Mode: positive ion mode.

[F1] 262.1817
# Intense
244.170 [C16H22NO+ (loss of H2O)],262.180 [C16H24NO2+ (precursor)]
# Moderate
229.148 [C15H19NO+•]
# Faint
155.846,188.108 [C12H14NO+ (loss of C4H10O)],199.170,207.127,230.150,245.175,260.299
Annotation: Likely formula C16H23NO2 ([M+H]+, ion C16H24NO2+). Confidence 0.81. tR 334 s.

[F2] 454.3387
# Intense
199.170 [C12H23O2+]
# Faint
200.174,437.312 [C22H45O8+ (loss of NH3)],454.338 [C22H48NO8+ (precursor)]
Annotation: Likely CCCCCCCCCC(=O)OCCOCCOCCOCCOCCOCCO (C22H44O8, [M+NH4]+). Class: Fatty Acyls. Confidence 0.77. tR 335 s.
Ranked candidates for C22H44O8 [M+NH4]+: CCCCCCCCCC(=O)OCCOCCOCCOCCOCCOCCO (0.77) | none of these (0.23)

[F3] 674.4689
# Intense
199.171 [C12H23O2+],674.469 [C32H68NO13+ (precursor)]
# Faint
89.060 [C4H9O2+],133.087,200.174,657.441 [C32H65O13+ (loss of NH3)],658.448
Annotation: Likely CCCCCCCCCC(=O)OCCOCCOCCOCCOCCOCCOCCOCCOCCOCCOCCO (C32H64O13, [M+NH4]+). Class: Fatty Acyls. Confidence 0.76. tR 336 s.
Ranked candidates for C32H64O13 [M+NH4]+: CCCCCCCCCC(=O)OCCOCCOCCOCCOCCOCCOCCOCCOCCOCCOCCO (0.76) | none of these (0.24)

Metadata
Organism: Homo sapiens
Instrument: maXis
Preparation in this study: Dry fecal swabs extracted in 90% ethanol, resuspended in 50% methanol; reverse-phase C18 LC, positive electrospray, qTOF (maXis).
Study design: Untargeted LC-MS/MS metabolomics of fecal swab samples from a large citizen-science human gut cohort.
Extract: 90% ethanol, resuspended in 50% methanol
Clinical group: unhealthy (not otherwise specified)
Material: feces
Data set: AmericanGut3K dataset
